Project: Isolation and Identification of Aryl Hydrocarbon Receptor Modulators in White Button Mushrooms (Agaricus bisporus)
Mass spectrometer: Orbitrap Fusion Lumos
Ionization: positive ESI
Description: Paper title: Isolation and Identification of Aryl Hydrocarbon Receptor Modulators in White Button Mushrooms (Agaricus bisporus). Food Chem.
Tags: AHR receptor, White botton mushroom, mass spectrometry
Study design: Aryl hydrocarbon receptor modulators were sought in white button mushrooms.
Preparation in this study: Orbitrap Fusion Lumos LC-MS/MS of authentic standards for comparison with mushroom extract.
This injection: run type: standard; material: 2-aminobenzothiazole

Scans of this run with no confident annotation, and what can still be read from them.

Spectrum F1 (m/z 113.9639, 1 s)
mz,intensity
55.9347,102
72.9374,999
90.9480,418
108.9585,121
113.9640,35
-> Likely iron adduct ion: FeC2H4NO+.

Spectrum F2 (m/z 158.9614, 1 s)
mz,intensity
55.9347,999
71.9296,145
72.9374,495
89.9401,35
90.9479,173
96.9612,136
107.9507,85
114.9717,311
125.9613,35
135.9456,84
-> Likely inorganic or metal-containing ion.

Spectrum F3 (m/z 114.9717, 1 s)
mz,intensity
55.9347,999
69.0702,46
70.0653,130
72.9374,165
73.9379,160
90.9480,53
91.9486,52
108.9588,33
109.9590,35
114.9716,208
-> Likely inorganic or metal-containing ion.

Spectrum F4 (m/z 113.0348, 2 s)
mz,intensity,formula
53.0025,52,C3HO+ (loss of CH4N2O)
53.9394,88,
67.0546,73,
68.0135,59,C3H2NO+ (loss of CH3NO)
68.0498,56,
70.0290,739,C3H4NO+ (loss of HNCO)
71.9296,81,
71.9405,262,
95.0496,47,
96.0083,427,C4H2NO2+ (loss of NH3)
96.0450,39,
113.0348,999,precursor
-> Likely Uracil, O=c1cc[nH]c(=O)[nH]1 (C4H4N2O2, [M+H]+). Likely class: Diazines.
Possible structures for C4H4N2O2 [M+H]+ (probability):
Uracil, O=c1cc[nH]c(=O)[nH]1 (0.72)
4-iminooxazin-3-one, N=c1cco[nH]c1=O (0.04)
something else (0.24)

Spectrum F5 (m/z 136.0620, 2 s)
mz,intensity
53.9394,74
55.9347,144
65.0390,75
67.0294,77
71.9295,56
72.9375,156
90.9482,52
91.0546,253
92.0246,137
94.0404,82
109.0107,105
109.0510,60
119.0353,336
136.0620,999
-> Ion formula C5H6N5+; adduct and structure open.

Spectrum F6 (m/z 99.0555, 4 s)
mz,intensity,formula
57.0451,749,C2H5N2+ (loss of C2H2O)
63.9426,573,
71.0606,232,C3H7N2+ (loss of CO)
72.9375,264,
99.0557,999,precursor
-> Tentative composition C4H7N2O+.

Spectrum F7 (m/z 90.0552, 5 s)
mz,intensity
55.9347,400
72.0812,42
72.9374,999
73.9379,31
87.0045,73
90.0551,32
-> Tentative composition C3H8NO2+. Some main peaks are unassigned, so the spectrum may be mixed.

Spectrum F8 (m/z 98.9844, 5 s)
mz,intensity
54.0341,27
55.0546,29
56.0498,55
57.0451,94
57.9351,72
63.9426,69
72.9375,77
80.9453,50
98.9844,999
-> Likely inorganic or metal-containing ion. This scan alone may not settle the call.

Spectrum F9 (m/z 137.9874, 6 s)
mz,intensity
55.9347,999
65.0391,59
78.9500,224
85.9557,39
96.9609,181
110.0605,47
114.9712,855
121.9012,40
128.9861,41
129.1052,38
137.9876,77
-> Likely inorganic or metal-containing ion.

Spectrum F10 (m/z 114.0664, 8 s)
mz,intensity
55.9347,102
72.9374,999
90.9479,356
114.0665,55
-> Tentative composition C4H8N3O+. This scan alone may not settle the call. Some main peaks are unassigned, so the spectrum may be mixed.

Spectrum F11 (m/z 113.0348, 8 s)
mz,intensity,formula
53.0025,75,C3HO+ (loss of CH4N2O)
53.9394,56,
67.0546,83,
68.0132,89,C3H2NO+ (loss of CH3NO)
68.0497,66,
70.0290,759,C3H4NO+ (loss of HNCO)
71.9295,92,
71.9405,234,
95.0243,64,C4H3N2O+ (loss of H2O)
95.0498,38,
96.0082,512,C4H2NO2+ (loss of NH3)
96.0446,49,
113.0347,999,precursor
-> Likely Uracil, O=c1cc[nH]c(=O)[nH]1 (C4H4N2O2, [M+H]+).
Possible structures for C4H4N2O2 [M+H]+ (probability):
Uracil, O=c1cc[nH]c(=O)[nH]1 (0.72)
4-iminooxazin-3-one, N=c1cco[nH]c1=O (0.04)
something else (0.24)

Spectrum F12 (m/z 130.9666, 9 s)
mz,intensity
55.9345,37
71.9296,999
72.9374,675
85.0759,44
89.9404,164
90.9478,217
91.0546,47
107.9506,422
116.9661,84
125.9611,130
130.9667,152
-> Likely inorganic or metal-containing ion.

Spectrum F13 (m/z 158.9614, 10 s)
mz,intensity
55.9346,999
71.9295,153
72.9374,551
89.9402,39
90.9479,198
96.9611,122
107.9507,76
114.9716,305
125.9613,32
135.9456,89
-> Likely inorganic or metal-containing ion.

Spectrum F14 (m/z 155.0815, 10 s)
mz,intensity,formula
51.9403,93,
55.0545,100,C4H7+
55.9345,94,
64.0305,58,
65.0109,56,
67.0545,118,C5H7+ (loss of C2H4N2O2)
67.9352,97,
70.0654,999,C4H8N+ (loss of C3H3NO2)
72.9373,883,
82.0656,304,C5H8N+ (loss of C2H3NO2)
90.9480,249,
99.0916,76,C5H11N2+ (loss of C2O2)
109.0646,54,
113.9639,182,
116.9659,63,
127.0866,95,C6H11N2O+ (loss of CO)
155.0813,487,precursor
-> Likely Cyclo-prolylglycine, O=C1NCC(=O)N2CCCC12 or a close isomer (C7H10N2O2, [M+H]+). Likely class: Carboxylic acids and derivatives.
Possible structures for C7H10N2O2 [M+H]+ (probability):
Cyclo-prolylglycine, O=C1NCC(=O)N2CCCC12 (0.79)
something else (0.21)

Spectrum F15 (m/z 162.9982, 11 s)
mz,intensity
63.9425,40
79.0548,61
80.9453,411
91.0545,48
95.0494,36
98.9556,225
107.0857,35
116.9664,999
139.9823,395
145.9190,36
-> Likely inorganic or metal-containing ion.

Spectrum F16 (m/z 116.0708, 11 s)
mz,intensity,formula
55.9347,70,
56.0497,37,
57.9351,228,
70.0654,999,C4H8N+ (loss of CH2O2)
71.0496,31,
72.9375,48,
74.0965,38,
74.9378,317,
92.9484,134,
116.0708,115,precursor
-> Likely Proline, O=C(O)C1CCCN1 or a close isomer (C5H9NO2, [M+H]+).
Possible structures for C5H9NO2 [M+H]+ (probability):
Proline, O=C(O)C1CCCN1 (0.38)
2-(prop-1-enylamino)acetic acid, CC=CNCC(=O)O (0.03)
something else (0.59)

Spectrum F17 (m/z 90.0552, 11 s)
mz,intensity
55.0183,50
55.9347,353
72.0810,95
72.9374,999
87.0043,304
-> Tentative composition C3H8NO2+. Some main peaks are unassigned, so the spectrum may be mixed.

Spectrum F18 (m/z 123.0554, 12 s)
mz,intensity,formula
51.0233,187,C4H3+ (loss of C2H4N2O)
53.0388,311,C4H5+ (loss of C2H2N2O)
55.0544,80,C4H7+ (loss of C2N2O)
63.9427,60,
67.0546,226,C5H7+ (loss of CN2O)
79.0545,134,
80.0497,885,C5H6N+ (loss of HNCO)
81.0701,410,
95.0494,929,
96.0446,390,C5H6NO+ (loss of HCN)
123.0552,999,precursor
-> Ion formula C6H7N2O+; adduct and structure open. Likely class: Pyridines and derivatives.

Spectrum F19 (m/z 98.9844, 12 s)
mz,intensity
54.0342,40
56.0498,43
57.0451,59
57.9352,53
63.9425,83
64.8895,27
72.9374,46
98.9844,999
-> Likely inorganic or metal-containing ion. This scan alone may not settle the call.
